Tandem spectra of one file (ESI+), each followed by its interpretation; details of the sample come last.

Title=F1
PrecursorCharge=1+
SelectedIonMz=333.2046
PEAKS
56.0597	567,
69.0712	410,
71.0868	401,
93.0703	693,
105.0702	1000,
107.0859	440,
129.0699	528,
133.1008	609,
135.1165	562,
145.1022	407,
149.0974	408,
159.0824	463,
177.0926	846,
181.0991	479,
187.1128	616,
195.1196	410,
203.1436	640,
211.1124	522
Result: Composition C20H29O4+; not identified further. RT = 11.7 min

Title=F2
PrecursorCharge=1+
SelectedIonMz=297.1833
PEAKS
57.0343	470 "C3H5O+",
69.0337	856 "C4H5O+",
77.0390	429 "C6H5+",
79.0550	882 "C6H7+",
81.0709	717 "C6H9+",
105.0690	661 "C8H9+",
119.0861	457 "C9H11+",
131.0854	760 "C10H11+",
143.0872	519,
147.0812	513 "C10H11O+",
155.0842	509,
157.1013	1000 "C12H13+",
158.1096	534 "C12H14+•",
159.0812	518 "C11H11O+",
161.0978	686,
186.1056	546,
197.0947	511,
211.1108	755
Result: Ion formula probably C20H25O2+. RT = 11.8 min

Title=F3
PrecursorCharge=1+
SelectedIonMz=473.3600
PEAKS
73.0558	160,
81.0705	155 "C6H9+",
83.0868	110,
93.0708	136 "C7H9+",
95.0866	1000,
107.0857	184 "C8H11+",
109.1016	264 "C8H13+",
111.0803	213 "C7H11O+",
119.0865	151 "C9H11+",
121.1009	214,
135.1157	175,
161.1326	257 "C12H17+",
175.1497	250,
187.1483	141 "C14H19+",
235.1705	235,
271.2089	167,
455.3505	119 "C30H47O3+ (loss of H2O)",
473.3666	121 "precursor"
Result: Composition C30H49O4+; not identified further. RT = 11.8 min

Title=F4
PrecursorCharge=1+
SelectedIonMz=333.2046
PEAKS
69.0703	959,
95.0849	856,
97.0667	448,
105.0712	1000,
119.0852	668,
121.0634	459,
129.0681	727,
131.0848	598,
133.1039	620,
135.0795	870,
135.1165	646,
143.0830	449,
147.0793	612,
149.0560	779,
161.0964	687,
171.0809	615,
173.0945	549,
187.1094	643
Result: Ion C20H29O4+, likely [M+H]+ of C20H28O4; structure open. RT = 11.7 min

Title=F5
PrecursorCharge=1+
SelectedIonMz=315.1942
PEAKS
53.0388	657 "C4H5+",
55.0131	631,
69.0692	1000 "C5H9+",
105.0697	439 "C8H9+",
121.1007	422,
123.0804	362 "C8H11O+",
145.1007	416 "C11H13+",
161.0939	573,
177.0920	407 "C11H13O2+",
187.1099	396,
197.0965	422 "C14H13O+",
198.1045	614 "C14H14O+•",
199.1495	528,
211.1485	468 "C16H19+",
227.1066	544 "C15H15O2+ (loss of C5H12O)",
227.1441	396 "C16H19O+ (loss of C4H8O2)",
251.1750	360,
255.1748	516 "C18H23O+ (loss of C2H4O2)"
Result: Ion C20H27O3+, likely [M+H]+ of C20H26O3; structure open. RT = 11.8 min.
Possible structures for C20H26O3 [M+H]+ (probability): 4-Oxoretinoic acid, CC(C=CC1=C(C)C(=O)CCC1(C)C)=CC=CC(C)=CC(=O)O (0.45); Taxodione, CC(C)C1=CC2=CC(=O)C3C(C)(C)CCCC3(C)C2=C(O)C1=O (0.05); CC1=C(CCC2=CCOC2=O)C2(C)CCCC(C)(C)C2=CC1=O (in silico) (0.03); none of these (0.47)

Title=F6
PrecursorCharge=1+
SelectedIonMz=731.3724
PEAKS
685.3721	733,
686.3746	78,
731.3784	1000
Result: Losses from the precursor: CH2O2 to 685.3721. Tentative formulas, best first: C38H55N2O12+ (score 0.17, explains 70%). RT = 11.8 min

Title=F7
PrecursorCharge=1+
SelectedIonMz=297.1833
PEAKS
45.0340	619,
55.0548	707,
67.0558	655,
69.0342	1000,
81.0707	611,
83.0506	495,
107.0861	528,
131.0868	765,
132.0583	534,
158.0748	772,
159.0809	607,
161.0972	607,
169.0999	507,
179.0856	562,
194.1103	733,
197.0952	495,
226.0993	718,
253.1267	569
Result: Ion formula probably C20H25O2+. RT = 11.8 min

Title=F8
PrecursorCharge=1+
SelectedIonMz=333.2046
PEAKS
55.0562	633,
59.0491	853 "C3H7O+",
111.1172	671 "C8H15+",
119.0844	981,
135.0789	774,
135.1165	1000 "C10H15+",
137.0965	634 "C9H13O+",
138.1022	834,
143.0851	646 "C11H11+",
145.1018	581 "C11H13+",
159.1149	544,
185.0953	956 "C13H13O+",
194.1084	547,
213.1264	552,
213.1636	538 "C16H21+",
223.1464	533,
231.1740	997 "C16H23O+",
259.1678	843
Result: Ion C20H29O4+, likely [M+H]+ of C20H28O4; structure open. RT = 11.7 min

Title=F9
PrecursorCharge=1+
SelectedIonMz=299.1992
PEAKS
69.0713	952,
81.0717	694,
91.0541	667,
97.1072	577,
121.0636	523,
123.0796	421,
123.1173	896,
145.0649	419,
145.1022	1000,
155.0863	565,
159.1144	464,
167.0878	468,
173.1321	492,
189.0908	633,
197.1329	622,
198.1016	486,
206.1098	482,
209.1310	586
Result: Ion formula probably C20H27O2+. RT = 11.8 min

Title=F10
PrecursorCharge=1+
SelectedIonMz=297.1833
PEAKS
55.0545	549 "C4H7+",
67.0546	857 "C5H7+",
77.0385	467 "C6H5+",
81.0689	539 "C6H9+",
95.0870	764,
121.1003	488,
143.0877	746,
155.0857	489 "C12H11+",
157.1000	937,
165.0709	551 "C13H9+",
171.1174	518 "C13H15+",
175.0750	1000 "C11H11O2+",
180.0913	455,
185.0956	792 "C13H13O+",
187.0777	598,
197.1316	508 "C15H17+",
200.0826	822 "C13H12O2+•",
201.0891	552
Result: Ion formula probably C20H25O2+. RT = 11.9 min

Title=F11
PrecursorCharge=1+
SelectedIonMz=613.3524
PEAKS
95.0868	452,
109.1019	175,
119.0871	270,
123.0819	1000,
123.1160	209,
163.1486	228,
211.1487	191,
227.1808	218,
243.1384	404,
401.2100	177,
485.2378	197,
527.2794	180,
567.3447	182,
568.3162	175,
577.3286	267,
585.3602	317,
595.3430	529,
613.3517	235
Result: Losses from the precursor: H2O to 595.3430, CO to 585.3602. Low-mass fragments fit 163.1486 C12H19+, 109.1019 C8H13+. RT = 11.8 min

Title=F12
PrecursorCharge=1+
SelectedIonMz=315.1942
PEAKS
69.0338	289 "C4H5O+",
69.0706	734 "C5H9+",
93.0697	366 "C7H9+",
105.0687	279,
107.0853	375 "C8H11+",
119.0836	337,
133.1012	332 "C10H13+",
143.0845	322,
155.0851	411 "C12H11+",
157.1006	1000 "C12H13+",
158.1092	274 "C12H14+•",
161.0955	519 "C11H13O+",
183.1170	282 "C14H15+",
187.1105	532,
199.1106	588,
201.1270	292 "C14H17O+",
240.1545	333,
255.1736	585 "C18H23O+ (loss of C2H4O2)"
Result: Ion C20H27O3+, likely [M+H]+ of C20H26O3; structure open. RT = 11.9 min

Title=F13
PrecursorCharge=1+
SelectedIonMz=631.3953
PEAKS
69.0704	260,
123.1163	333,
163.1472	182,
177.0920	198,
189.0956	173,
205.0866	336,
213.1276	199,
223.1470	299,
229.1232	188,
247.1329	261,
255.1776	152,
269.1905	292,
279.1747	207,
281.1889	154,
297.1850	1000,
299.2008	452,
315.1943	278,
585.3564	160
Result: Losses from the precursor: C2H6O to 585.3564. Low-mass fragments fit 123.1163 C9H15+, 69.0704 C5H9+. RT = 11.9 min

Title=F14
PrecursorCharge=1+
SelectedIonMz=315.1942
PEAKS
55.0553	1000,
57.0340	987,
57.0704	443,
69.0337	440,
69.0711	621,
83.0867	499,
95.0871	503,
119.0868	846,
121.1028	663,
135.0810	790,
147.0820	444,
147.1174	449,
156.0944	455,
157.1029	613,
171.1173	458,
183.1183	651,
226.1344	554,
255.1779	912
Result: Composition C20H27O3+; not identified further. RT = 11.7 min

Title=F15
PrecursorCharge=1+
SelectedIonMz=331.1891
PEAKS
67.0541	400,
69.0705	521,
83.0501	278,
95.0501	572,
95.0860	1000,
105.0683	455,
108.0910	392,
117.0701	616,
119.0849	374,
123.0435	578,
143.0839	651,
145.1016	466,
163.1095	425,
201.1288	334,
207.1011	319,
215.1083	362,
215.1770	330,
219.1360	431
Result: Ion C20H27O4+, likely [M+H]+ of C20H26O4; structure open. RT = 11.8 min

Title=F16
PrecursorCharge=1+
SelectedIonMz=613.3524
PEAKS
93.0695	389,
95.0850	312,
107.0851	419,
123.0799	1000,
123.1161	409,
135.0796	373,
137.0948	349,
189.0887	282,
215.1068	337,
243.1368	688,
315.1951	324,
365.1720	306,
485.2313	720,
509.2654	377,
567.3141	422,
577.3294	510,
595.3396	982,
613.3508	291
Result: Losses from the precursor: C2H6O to 567.3141. Low-mass fragments fit 107.0851 C8H11+, 95.0850 C7H11+, 93.0695 C7H9+. RT = 11.8 min

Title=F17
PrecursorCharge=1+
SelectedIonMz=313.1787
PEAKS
59.0499	612 "C3H7O+",
69.0707	400 "C5H9+",
71.0494	743 "C4H7O+",
91.0557	554,
95.0868	1000,
105.0689	375 "C8H9+",
107.0880	567,
121.1008	505,
128.0619	596 "C10H8+•",
129.0706	393 "C10H9+",
153.0698	400 "C12H9+",
155.0869	584,
157.1010	428 "C12H13+",
183.1182	379,
187.0761	508 "C12H11O2+",
197.0965	419 "C14H13O+",
251.1095	454,
262.1329	394
Result: Composition C20H25O3+; not identified further. RT = 11.7 min

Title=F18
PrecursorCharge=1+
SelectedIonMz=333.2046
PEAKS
55.0540	331 "C4H7+",
79.0541	473 "C6H7+",
81.0706	1000 "C6H9+",
91.0550	562 "C7H7+",
95.0489	313 "C6H7O+",
105.0701	614 "C8H9+",
107.0845	754,
109.0267	356,
121.1017	401,
129.0694	471 "C10H9+",
143.0833	331,
171.1171	680 "C13H15+",
173.0966	538 "C12H13O+",
175.0750	344 "C11H11O2+",
185.0977	314,
185.1328	309 "C14H17+",
259.1668	314,
315.1958	424 "C20H27O3+ (loss of H2O)"
Result: Ion C20H29O4+, likely [M+H]+ of C20H28O4; structure open. RT = 11.7 min

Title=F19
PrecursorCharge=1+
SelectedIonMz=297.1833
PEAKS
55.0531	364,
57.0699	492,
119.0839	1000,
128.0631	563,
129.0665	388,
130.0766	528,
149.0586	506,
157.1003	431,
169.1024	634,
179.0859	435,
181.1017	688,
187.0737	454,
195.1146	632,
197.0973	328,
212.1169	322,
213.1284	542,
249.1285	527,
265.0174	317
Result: Ion formula probably C20H25O2+. RT = 11.8 min

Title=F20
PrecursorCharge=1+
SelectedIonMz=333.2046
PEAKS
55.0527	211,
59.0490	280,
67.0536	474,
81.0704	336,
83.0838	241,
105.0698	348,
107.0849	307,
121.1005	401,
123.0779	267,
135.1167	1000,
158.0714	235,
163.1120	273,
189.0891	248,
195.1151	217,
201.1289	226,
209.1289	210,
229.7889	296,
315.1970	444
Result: Ion C20H29O4+, likely [M+H]+ of C20H28O4; structure open. RT = 11.8 min

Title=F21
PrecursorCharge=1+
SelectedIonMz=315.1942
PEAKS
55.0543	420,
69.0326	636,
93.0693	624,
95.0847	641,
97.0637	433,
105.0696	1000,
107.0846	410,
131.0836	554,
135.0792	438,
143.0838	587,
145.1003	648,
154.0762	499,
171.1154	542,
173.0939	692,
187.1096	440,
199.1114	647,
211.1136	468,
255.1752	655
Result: Composition C20H27O3+; not identified further. RT = 11.8 min

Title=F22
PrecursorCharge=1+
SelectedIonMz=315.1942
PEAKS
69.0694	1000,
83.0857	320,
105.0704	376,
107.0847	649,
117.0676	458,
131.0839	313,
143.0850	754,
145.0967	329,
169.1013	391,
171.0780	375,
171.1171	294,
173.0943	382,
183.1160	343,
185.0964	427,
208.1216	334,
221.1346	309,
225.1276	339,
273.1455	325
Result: Composition C20H27O3+; not identified further. RT = 11.8 min

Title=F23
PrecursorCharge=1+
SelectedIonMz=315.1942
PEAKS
55.0557	350,
57.0336	332 "C3H5O+",
81.0723	319,
97.0658	579 "C6H9O+",
109.1005	309 "C8H13+",
119.0864	550 "C9H11+",
121.0659	441,
145.1028	549,
147.0812	367 "C10H11O+",
155.0864	345 "C12H11+",
157.1012	673 "C12H13+",
169.1022	433 "C13H13+",
185.0966	572 "C13H13O+",
187.1121	336 "C13H15O+",
212.1208	494,
213.1297	341,
223.1486	367 "C17H19+ (loss of C3H8O3)",
255.1762	1000
Result: Composition C20H27O3+; not identified further. RT = 11.8 min.
Possible structures for C20H26O3 [M+H]+ (probability): Jolkinolide A, CC1=C2C(=CC3C4(C)CCCC(C)(C)C4CCC34OC24)OC1=O (0.10); none of these (0.90)

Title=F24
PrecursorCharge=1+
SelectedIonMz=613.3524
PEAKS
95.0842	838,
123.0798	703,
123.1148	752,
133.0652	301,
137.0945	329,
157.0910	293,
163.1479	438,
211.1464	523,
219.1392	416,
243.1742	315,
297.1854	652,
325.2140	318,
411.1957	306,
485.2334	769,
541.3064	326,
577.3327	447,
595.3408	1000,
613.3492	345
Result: Losses from the precursor: 2 H2O to 577.3327. Low-mass fragments fit 163.1479 C12H19+. RT = 11.8 min

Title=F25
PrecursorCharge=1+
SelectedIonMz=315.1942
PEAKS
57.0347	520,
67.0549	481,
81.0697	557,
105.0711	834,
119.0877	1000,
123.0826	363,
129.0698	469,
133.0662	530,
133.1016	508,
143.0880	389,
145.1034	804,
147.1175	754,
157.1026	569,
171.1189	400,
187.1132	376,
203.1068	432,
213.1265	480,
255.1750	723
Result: Composition C20H27O3+; not identified further. RT = 11.8 min

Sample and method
Organism or sample type: Sandwithia guyanensis
MS platform: 6520 Quadrupole Time-of-Flight LC/MS
Preparation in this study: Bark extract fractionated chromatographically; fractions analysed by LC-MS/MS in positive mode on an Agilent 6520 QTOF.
Fraction: F6
Material: bark
Title: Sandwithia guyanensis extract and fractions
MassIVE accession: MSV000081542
